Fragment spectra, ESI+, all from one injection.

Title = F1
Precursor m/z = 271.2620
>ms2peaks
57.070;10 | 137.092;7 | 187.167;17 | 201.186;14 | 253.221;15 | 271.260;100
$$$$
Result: Ion formula probably C17H35O2+. Retention time: 198 s.

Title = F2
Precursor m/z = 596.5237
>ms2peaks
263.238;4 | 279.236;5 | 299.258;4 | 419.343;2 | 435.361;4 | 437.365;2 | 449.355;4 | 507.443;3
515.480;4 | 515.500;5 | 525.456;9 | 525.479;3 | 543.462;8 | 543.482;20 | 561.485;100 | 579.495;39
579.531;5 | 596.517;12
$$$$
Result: Ion formula probably C36H70NO5+. Retention time: 223 s.
Peaks:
m/z 579.495 C36H67O5+ (NH3 lost)
m/z 561.485 C36H65O4+ (H2O + NH3 lost)
m/z 543.482 C36H63O3+ (2 H2O + NH3 lost)

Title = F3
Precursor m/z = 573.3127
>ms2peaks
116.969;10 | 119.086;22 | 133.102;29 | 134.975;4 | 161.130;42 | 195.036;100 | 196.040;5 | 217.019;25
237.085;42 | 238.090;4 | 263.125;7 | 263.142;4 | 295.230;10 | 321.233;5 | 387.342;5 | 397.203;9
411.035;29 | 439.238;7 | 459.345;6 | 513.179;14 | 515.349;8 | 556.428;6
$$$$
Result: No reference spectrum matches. No formula scored well. Fragments with one fitting formula: 133.102 C10H13+, 119.086 C9H11+. Retention time: 236 s.

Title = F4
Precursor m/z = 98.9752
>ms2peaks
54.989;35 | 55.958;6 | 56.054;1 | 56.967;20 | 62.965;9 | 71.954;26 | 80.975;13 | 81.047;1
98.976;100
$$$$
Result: Reads as inorganic or metal-containing ion. Retention time: 242 s.

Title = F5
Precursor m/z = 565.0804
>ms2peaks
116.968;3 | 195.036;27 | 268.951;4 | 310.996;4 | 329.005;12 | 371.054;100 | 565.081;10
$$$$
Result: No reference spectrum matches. Tentative formulas, best first: C27H22N2O8PS+ (score 0.09, explains 100%). Retention time: 244 s.

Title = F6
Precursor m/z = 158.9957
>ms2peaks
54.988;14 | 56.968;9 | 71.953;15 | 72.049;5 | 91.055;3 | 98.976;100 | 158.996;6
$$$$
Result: Reads as inorganic or metal-containing ion. Retention time: 257 s.

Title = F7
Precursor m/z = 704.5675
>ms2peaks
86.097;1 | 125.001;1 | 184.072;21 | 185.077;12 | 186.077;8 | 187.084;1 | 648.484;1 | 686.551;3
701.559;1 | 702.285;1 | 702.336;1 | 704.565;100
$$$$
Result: Ion formula probably C38H79N3O6P+. This ion alone may not settle the call. Retention time: 324 s.

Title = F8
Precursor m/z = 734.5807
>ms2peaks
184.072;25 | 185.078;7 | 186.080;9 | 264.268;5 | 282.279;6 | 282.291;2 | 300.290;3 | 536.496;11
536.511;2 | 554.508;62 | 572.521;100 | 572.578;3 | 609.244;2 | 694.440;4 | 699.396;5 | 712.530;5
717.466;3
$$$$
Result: Likely formula C40H79NO10 ([M+H]+, ion C40H80NO10+). A better scan would help confirm this. Retention time: 345 s.
Peaks:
m/z 572.521 C34H70NO5+ (C6H10O5 lost)
m/z 282.279 C18H36NO+
m/z 264.268 C18H34N+

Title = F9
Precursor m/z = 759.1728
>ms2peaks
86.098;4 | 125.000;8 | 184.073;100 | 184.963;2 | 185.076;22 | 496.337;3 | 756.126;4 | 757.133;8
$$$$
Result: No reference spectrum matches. Tentative formulas, best first: C43H32KN2O9+ (score 0.11, explains 65%). Retention time: 385 s.

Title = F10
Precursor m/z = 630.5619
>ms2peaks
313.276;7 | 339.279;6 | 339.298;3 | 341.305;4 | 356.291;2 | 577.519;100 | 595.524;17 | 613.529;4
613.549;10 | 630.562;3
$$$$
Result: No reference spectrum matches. Tentative formulas, best first: C37H76NO6+ (score 0.16, explains 62%). Neutral losses: H2O + NH3 to 595.524. Retention time: 390 s.

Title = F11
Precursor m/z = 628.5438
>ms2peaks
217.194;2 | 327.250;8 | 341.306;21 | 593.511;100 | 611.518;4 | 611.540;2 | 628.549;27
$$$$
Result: Ion formula probably C37H74NO6+. Retention time: 416 s.
Peaks:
m/z 628.549 C37H74NO6+ (precursor)
m/z 593.511 C37H69O5+ (H2O + NH3 lost)
m/z 341.306 C21H41O3+

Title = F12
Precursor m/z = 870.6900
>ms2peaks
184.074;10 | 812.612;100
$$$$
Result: Tentatively the lipid PC 42:2 (C50H96NO8P, [M+H]+). Retention time: 432 s.
Peaks:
m/z 812.612 C46H87NO8P+ (C4H10 lost)
m/z 184.074 C5H15NO4P+

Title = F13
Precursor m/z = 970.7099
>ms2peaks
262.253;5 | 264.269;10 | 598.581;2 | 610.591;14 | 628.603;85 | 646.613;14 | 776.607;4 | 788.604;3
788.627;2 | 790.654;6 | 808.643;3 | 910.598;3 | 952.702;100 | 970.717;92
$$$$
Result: Tentatively the lipid Hex2Cer 42:3;O2 (C54H99NO13, [M+H]+). Retention time: 442 s.
Peaks:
m/z 970.717 C54H100NO13+ (precursor)
m/z 952.702 C54H98NO12+ (H2O lost)
m/z 790.654 C48H88NO7+ (C6H12O6 lost)
m/z 646.613 C42H80NO3+
m/z 628.603 C42H78NO2+
m/z 610.591 C42H76NO+
m/z 264.269 C18H34N+
m/z 262.253 C18H32N+

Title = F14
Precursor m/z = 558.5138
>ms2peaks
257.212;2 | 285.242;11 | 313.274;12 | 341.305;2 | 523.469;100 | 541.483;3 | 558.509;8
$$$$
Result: Ion formula probably C33H68NO5+. Retention time: 449 s.
Peaks:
m/z 558.509 C33H68NO5+ (precursor)
m/z 523.469 C33H63O4+ (H2O + NH3 lost)
m/z 313.274 C19H37O3+
m/z 285.242 C17H33O3+

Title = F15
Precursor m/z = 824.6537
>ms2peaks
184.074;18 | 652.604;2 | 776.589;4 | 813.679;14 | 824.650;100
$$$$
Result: Likely formula C48H90NO7P ([M+H]+, ion C48H91NO7P+). Retention time: 470 s.
Peaks:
m/z 824.650 C48H91NO7P+ (precursor)
m/z 652.604 C44H78NO2+ (C4H13O5P lost)
m/z 184.074 C5H15NO4P+

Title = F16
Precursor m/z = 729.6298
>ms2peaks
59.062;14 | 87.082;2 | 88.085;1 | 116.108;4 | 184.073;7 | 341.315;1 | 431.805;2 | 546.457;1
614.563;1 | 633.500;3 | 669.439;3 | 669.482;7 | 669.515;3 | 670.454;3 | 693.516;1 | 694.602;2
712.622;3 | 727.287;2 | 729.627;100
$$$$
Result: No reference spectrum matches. No formula scored well. Fragments with one fitting formula: 87.082 C5H11O+, 59.062 C2H7N2+. Retention time: 483 s.

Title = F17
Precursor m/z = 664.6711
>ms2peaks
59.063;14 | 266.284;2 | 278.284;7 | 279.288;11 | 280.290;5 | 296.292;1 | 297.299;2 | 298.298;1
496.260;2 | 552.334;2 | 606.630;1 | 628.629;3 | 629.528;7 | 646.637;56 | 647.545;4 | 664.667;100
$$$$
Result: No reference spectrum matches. Tentative formulas, best first: C47H86N+ (score 0.08, explains 29%). Retention time: 520 s.

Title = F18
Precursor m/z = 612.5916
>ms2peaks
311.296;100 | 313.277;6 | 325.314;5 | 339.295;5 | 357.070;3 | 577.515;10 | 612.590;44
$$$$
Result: Likely formula C38H74O4 ([M+NH4]+, ion C38H78NO4+). Class: Fatty Acyls. Retention time: 576 s.
Ranked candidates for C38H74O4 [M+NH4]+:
28% Glycol distearate, CCCCCCCCCCCCCCCCCC(=O)OCCOC(=O)CCCCCCCCCCCCCCCCC
72% something else
Peaks:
m/z 612.590 C38H78NO4+ (precursor)
m/z 311.296 C20H39O2+

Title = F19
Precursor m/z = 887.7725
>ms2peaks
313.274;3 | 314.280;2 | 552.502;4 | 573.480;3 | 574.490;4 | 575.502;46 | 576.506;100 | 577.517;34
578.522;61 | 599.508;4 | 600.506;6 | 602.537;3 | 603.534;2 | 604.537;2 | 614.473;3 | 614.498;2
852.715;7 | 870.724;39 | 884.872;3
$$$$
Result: Ion formula probably C55H103N2O6+. This ion alone may not settle the call. Retention time: 593 s.

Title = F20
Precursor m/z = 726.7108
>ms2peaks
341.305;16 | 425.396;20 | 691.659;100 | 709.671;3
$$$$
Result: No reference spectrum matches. Tentative formulas, best first: C49H92NO2+ (score 0.46, explains 55%). Retention time: 599 s.

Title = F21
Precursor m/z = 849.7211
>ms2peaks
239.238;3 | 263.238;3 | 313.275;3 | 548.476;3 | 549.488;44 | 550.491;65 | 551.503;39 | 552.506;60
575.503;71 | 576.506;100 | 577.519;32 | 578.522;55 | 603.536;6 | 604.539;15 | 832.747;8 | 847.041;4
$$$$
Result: Ion formula probably C52H97O8+. Retention time: 628 s.

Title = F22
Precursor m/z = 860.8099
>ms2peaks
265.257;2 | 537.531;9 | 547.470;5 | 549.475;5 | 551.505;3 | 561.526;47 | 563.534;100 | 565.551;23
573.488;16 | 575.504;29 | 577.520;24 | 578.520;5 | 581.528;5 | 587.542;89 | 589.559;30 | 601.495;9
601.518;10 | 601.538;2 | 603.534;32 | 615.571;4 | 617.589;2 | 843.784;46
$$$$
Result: Composition C55H106NO5+; not identified further. Class: Glycerolipids. Retention time: 654 s.
Peaks:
m/z 843.784 C55H103O5+ (NH3 lost)
m/z 615.571 C41H75O3+
m/z 603.534 C39H71O4+
m/z 589.559 C39H73O3+
m/z 587.542 C39H71O3+
m/z 578.520 C36H68NO4+
m/z 577.520 C37H69O4+
m/z 575.504 C37H67O4+
m/z 561.526 C37H69O3+
m/z 547.470 C35H63O4+

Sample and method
Organism: Homo sapiens
Run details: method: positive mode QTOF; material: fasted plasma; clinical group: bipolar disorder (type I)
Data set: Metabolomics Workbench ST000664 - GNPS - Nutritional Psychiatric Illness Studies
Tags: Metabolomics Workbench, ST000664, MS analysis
